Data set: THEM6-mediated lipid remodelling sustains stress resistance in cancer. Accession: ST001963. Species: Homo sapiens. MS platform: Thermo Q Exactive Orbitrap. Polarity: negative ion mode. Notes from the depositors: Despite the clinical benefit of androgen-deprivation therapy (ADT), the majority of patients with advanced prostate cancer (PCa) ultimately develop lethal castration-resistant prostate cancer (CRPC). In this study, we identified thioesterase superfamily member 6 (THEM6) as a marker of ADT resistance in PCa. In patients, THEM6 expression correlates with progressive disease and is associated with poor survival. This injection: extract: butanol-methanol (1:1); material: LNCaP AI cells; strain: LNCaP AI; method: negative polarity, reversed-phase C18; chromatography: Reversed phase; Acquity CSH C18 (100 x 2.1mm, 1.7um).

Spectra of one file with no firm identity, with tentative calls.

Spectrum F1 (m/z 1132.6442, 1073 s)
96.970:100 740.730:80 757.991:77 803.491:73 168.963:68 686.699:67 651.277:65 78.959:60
Best ion formula, uncertain: C53H99NO22P-.
Ranked candidates for C53H100NO22P [M-H]-: 0.42 CCCCCCCCCCCCCCCC(=O)NC(COC(=O)CCCCCCCCCCCCCCC)COP(=O)(O)OC1C(OC2OC(CO)C(O)C(O)C2O)C(O)C(O)C(O)C1OC1OC(CO)C(O)C(O)C1O | 0.58 something else

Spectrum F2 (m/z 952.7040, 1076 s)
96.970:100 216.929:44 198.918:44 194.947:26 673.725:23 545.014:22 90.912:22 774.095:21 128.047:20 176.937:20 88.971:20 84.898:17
Best ion formula, uncertain: C54H99NO10P-. Much of the strong signal is not assigned to this ion.

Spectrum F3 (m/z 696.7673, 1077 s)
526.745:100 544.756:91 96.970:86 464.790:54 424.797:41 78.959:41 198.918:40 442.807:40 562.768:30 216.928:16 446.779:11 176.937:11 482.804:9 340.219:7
Likely inorganic or metal-containing ion.

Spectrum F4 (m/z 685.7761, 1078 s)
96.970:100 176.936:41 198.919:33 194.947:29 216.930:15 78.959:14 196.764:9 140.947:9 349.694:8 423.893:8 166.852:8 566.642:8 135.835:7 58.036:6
Likely inorganic or metal-containing ion.

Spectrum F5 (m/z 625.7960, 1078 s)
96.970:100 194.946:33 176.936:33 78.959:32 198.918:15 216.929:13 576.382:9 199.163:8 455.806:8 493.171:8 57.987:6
Likely inorganic or metal-containing ion.

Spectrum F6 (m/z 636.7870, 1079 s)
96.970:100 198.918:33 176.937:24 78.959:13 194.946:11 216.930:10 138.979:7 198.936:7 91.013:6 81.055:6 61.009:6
Likely inorganic or metal-containing ion.

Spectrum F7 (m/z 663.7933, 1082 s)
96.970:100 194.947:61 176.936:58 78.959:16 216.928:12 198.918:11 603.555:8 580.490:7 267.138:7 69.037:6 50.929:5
Likely inorganic or metal-containing ion.

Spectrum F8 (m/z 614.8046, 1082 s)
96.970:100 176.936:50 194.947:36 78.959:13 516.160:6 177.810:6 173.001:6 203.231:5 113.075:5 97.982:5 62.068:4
Likely inorganic or metal-containing ion.

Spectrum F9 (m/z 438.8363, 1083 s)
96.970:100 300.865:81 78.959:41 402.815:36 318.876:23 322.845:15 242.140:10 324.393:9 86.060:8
Likely inorganic or metal-containing ion.

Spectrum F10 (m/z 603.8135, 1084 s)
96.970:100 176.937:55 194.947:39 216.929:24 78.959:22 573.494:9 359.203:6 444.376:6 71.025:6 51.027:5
Likely inorganic or metal-containing ion.

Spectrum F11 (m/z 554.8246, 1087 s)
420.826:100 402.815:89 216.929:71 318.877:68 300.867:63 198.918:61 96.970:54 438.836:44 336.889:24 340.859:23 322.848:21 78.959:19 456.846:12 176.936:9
Likely inorganic or metal-containing ion.

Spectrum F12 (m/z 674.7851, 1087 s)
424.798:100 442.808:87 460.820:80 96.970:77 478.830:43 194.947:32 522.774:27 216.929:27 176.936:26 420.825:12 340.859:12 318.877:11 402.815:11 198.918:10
Likely inorganic or metal-containing ion.

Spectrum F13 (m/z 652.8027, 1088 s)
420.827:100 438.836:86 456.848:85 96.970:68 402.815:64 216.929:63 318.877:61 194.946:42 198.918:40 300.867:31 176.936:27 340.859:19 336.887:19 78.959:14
Likely inorganic or metal-containing ion.

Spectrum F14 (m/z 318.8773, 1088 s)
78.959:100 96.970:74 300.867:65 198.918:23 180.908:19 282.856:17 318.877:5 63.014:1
Likely inorganic or metal-containing ion.

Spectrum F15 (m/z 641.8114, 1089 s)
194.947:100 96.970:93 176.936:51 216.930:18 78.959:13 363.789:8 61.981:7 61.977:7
Likely inorganic or metal-containing ion.

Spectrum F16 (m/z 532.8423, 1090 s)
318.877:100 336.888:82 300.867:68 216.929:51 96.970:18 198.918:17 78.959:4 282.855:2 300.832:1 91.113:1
Likely inorganic or metal-containing ion.

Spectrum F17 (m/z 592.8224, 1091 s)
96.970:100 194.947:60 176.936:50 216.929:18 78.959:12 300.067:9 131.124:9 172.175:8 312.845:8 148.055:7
Likely inorganic or metal-containing ion.

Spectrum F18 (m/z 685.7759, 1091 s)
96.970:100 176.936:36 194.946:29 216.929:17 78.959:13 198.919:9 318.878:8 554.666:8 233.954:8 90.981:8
Likely inorganic or metal-containing ion.

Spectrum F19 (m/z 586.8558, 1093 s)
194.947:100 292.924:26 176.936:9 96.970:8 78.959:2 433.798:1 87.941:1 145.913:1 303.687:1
Likely inorganic or metal-containing ion.

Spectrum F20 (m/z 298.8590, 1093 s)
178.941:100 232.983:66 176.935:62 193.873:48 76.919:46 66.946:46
Likely inorganic or metal-containing ion.

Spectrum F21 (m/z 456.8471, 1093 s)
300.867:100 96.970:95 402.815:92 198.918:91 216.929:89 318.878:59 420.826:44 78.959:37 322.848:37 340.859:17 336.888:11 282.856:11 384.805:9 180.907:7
Likely inorganic or metal-containing ion.

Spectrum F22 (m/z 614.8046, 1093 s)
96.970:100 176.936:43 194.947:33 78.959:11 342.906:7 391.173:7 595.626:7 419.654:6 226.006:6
Likely inorganic or metal-containing ion.

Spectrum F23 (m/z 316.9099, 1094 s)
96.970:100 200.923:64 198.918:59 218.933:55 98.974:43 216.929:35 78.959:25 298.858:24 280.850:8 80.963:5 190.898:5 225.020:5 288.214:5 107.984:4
Likely inorganic or metal-containing ion.

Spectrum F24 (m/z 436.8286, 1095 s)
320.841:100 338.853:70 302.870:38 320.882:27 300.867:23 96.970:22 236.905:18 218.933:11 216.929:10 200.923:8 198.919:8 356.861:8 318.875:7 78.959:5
Likely inorganic or metal-containing ion.

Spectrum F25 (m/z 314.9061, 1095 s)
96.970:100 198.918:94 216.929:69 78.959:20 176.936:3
Likely inorganic or metal-containing ion.

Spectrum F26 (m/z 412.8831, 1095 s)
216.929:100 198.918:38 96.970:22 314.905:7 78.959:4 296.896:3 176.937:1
Likely inorganic or metal-containing ion.

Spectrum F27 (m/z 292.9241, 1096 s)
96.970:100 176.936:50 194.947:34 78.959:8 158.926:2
Likely inorganic or metal-containing ion.

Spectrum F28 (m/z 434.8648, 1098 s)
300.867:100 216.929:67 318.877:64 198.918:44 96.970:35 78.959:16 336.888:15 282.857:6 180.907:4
Likely inorganic or metal-containing ion.

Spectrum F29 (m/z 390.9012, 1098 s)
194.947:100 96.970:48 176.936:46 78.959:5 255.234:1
Likely inorganic or metal-containing ion.
